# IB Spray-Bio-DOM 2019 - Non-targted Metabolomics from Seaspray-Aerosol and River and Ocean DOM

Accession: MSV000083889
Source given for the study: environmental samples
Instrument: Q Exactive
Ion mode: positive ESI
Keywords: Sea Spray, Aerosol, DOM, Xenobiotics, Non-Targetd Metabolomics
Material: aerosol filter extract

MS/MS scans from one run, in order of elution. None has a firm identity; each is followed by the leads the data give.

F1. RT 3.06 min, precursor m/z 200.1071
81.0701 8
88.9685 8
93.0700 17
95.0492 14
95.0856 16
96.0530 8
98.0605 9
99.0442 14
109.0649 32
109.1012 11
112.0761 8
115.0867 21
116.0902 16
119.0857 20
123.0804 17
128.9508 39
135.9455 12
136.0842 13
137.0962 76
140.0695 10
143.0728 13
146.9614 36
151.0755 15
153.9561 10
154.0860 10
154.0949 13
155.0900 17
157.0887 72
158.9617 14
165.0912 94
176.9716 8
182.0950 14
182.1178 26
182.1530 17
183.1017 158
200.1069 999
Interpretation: Best ion formula, uncertain: C13H14NO+. Possibly formed in the source.

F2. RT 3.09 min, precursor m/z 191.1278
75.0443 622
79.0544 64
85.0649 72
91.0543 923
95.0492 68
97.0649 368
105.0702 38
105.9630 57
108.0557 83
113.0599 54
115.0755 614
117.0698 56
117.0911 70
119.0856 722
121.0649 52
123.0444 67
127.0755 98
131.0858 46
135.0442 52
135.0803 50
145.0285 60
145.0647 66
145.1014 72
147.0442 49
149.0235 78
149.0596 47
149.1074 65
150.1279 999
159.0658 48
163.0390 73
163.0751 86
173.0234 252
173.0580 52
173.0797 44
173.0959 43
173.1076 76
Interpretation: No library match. No confident formula. Fragments with one fitting formula: 149.1074 C9H13N2+, 117.0911 C6H13O2+, 115.0755 C6H11O2+, 108.0557 C5H6N3+, 85.0649 C5H9O+, 75.0443 C3H7O2+.

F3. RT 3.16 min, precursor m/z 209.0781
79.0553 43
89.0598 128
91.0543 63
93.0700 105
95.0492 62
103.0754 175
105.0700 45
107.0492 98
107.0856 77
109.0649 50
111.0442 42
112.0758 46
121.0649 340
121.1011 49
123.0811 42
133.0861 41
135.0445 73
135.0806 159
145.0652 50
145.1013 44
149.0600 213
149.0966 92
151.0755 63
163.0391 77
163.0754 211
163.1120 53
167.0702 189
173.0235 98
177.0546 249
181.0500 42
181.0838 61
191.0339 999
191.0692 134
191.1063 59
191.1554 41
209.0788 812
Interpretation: Best ion formula, uncertain: C9H14NaO4+. The call may need more than this one scan.

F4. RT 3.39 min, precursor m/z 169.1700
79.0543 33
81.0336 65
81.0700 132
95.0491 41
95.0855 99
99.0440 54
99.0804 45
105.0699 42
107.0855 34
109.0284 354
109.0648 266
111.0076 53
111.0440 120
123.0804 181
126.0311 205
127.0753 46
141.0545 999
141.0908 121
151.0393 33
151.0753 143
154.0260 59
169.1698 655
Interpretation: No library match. No confident formula. Fragments with one fitting formula: 95.0855 C7H11+, 81.0700 C6H9+.

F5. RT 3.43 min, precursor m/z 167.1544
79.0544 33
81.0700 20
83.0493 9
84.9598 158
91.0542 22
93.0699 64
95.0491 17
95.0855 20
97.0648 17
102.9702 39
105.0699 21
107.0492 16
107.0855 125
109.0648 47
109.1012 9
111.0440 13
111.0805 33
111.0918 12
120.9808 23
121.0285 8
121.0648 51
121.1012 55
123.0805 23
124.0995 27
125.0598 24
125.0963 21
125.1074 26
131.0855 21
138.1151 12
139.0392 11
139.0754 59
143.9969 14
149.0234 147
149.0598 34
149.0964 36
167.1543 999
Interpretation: The ion is C10H19N2+. This ion alone may not settle the call.

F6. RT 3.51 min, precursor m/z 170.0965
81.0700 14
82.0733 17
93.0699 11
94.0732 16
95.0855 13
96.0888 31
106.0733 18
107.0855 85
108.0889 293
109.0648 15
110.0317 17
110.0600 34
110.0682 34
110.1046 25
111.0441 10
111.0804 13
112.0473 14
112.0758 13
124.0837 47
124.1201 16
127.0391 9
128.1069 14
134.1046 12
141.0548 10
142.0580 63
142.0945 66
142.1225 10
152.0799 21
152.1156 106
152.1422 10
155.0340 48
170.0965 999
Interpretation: The ion is C12H12N+. This ion alone may not settle the call.

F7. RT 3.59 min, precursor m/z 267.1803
75.0443 50 C3H7O2+ (loss of C9H20O4)
87.0442 49 C4H7O2+ (loss of C8H20O4)
89.0598 999 C4H9O2+ (loss of C8H18O4)
99.0441 33
101.0598 33
103.0754 208 C5H11O2+ (loss of C7H16O4)
107.0703 42 C4H11O3+ (loss of C8H16O3)
121.0649 32
133.0860 332 C6H13O3+ (loss of C6H14O3)
147.1017 105 C7H15O3+ (loss of C5H12O3)
151.0966 92 C6H15O4+ (loss of C6H12O2)
191.1279 36
209.1173 43
209.1383 44 C9H21O5+ (loss of C3H6O)
221.0808 32
249.0756 33
249.1102 33
249.1502 37
267.1768 112
Interpretation: Ion C12H27O6+, likely [M+H]+ of C12H26O6; structure open.

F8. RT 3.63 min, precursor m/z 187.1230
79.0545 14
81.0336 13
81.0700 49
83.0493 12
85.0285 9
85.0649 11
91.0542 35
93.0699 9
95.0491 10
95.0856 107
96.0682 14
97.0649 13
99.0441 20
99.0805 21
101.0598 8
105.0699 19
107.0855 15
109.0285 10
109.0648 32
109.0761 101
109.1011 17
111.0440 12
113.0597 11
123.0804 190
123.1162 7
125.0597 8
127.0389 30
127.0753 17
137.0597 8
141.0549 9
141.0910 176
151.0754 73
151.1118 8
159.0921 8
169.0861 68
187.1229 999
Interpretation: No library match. No confident formula. Neutral losses: C6H6 to 109.0761. Fragments with one fitting formula: 109.1011 C8H13+, 109.0761 C6H9N2+, 107.0855 C8H11+, 105.0699 C8H9+, 95.0856 C7H11+, 91.0542 C7H7+, 81.0700 C6H9+, 79.0545 C6H7+. Often a marker: 91.0542 (benzyl or tropylium); isomers are possible.

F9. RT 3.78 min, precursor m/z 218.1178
118.0651 185 C8H8N+ (loss of C5H8O2)
136.0838 9
144.0808 157 C10H10N+ (loss of C3H6O2)
162.0913 10 C10H12NO+ (loss of C3H4O)
218.1176 999 precursor
Interpretation: Ion C13H16NO2+, likely [M+H]+ of C13H15NO2; structure open.

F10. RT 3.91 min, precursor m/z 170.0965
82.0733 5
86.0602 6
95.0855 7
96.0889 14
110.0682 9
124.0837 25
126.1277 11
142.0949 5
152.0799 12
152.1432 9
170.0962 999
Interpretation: Best ion formula, uncertain: C12H12N+. This ion alone may not settle the call.

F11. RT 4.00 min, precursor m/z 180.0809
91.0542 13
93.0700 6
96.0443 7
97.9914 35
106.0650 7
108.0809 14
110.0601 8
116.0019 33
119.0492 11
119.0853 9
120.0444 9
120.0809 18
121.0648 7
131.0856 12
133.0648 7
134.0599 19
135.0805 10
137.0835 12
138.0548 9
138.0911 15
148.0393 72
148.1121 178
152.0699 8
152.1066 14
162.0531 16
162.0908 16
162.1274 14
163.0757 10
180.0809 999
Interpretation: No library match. No confident formula.

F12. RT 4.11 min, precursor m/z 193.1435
87.0806 224 C5H11O+ (loss of C4H10O3)
89.0598 999 C4H9O2+ (loss of C5H12O2)
91.0543 43 C7H7+ (loss of C2H14O4)
93.0700 38
105.0699 52 C8H9+ (loss of CH12O4)
107.0703 39
119.0492 52
119.0856 56
123.0804 45 C8H11O+ (loss of CH10O3)
131.1067 63 C7H15O2+ (loss of C2H6O2)
133.0650 40
133.0858 111 C6H13O3+ (loss of C3H8O)
133.1011 65
135.0805 53
147.0442 120
147.0805 145
147.1169 35
149.0234 58
151.0757 49
151.0963 47 C6H15O4+ (loss of C3H6)
165.0547 86
165.0908 46
168.0657 38
175.0392 62
175.0753 185
175.1100 35
Interpretation: Tentatively 2-[2-(2-Propoxyethoxy)ethoxy]ethanol, CCCOCCOCCOCCO or a related isomer (C9H20O4, [M+H]+). Likely class: Organooxygen compounds.
Structure candidates for C9H20O4 [M+H]+, most likely first: 2-[2-(2-Propoxyethoxy)ethoxy]ethanol, CCCOCCOCCOCCO: 0.12; other: 0.88

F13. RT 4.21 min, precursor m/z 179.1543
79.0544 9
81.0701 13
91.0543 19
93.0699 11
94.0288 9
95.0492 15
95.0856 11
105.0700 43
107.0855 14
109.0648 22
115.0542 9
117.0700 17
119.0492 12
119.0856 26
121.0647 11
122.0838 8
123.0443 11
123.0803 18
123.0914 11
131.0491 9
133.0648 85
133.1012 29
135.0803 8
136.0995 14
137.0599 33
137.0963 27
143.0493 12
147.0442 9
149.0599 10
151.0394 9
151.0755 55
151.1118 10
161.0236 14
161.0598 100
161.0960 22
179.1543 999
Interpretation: Best ion formula, uncertain: C11H19N2+. The call may need more than this one scan.

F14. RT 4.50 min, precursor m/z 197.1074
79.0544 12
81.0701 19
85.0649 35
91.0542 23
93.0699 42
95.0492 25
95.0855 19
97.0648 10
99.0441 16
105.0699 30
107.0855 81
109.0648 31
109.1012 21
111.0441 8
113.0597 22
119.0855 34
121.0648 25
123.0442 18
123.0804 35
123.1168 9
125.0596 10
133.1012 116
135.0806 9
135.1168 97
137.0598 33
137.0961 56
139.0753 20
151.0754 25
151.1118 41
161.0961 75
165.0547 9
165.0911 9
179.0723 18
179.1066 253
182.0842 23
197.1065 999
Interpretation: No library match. No confident formula. Fragments with one fitting formula: 135.1168 C10H15+, 133.1012 C10H13+, 119.0855 C9H11+, 109.1012 C8H13+, 107.0855 C8H11+, 105.0699 C8H9+, 95.0855 C7H11+, 93.0699 C7H9+, 91.0542 C7H7+, 81.0701 C6H9+.

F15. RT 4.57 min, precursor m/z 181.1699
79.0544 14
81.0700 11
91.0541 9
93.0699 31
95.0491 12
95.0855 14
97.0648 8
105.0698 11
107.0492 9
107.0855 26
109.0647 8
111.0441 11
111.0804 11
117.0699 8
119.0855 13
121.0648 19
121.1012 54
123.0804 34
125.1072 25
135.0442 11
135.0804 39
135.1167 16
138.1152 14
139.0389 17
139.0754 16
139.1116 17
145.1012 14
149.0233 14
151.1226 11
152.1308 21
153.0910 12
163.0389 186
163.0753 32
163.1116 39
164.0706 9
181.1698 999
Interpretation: Best ion formula, uncertain: C11H21N2+.

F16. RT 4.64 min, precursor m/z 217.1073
81.0701 41 C6H9+ (loss of C4H8O5)
83.0493 177 C5H7O+ (loss of C5H10O4)
83.0856 35
85.0649 48 C5H9O+ (loss of C5H8O4)
89.0598 110 C4H9O2+ (loss of C6H8O3)
93.0699 75 C7H9+ (loss of C3H8O5)
95.0857 45 C7H11+ (loss of C3H6O5)
97.0649 33
101.0598 179 C5H9O2+ (loss of C5H8O3)
105.0700 35
107.0855 46 C8H11+ (loss of C2H6O5)
111.0441 599 C6H7O2+ (loss of C4H10O3)
111.0804 55 C7H11O+ (loss of C3H6O4)
113.0597 40 C6H9O2+ (loss of C4H8O3)
115.0390 39
121.0649 54 C8H9O+ (loss of C2H8O4)
125.0598 40 C7H9O2+ (loss of C3H8O3)
127.0753 59 C7H11O2+ (loss of C3H6O3)
129.0547 266 C6H9O3+ (loss of C4H8O2)
135.0805 35
139.0754 72 C8H11O2+ (loss of C2H6O3)
143.0341 114 C6H7O4+ (loss of C4H10O)
143.0855 39
155.0704 999 C8H11O3+ (loss of C2H6O2)
157.1013 40
171.0802 52
173.0810 890 C8H13O4+ (loss of C2H4O)
175.0754 45
189.0543 100
189.0888 50
190.0865 42
199.0757 55
199.0964 96 C10H15O4+ (loss of H2O)
199.1481 131
202.0737 105
217.1058 586 precursor
Interpretation: Tentatively Lactone G (AA-DEG), O=C1CCCCC(=O)OCCOCCO1 (C10H16O5, [M+H]+).
Structure candidates for C10H16O5 [M+H]+, most likely first: Lactone G (AA-DEG), O=C1CCCCC(=O)OCCOCCO1: 0.60; other: 0.40
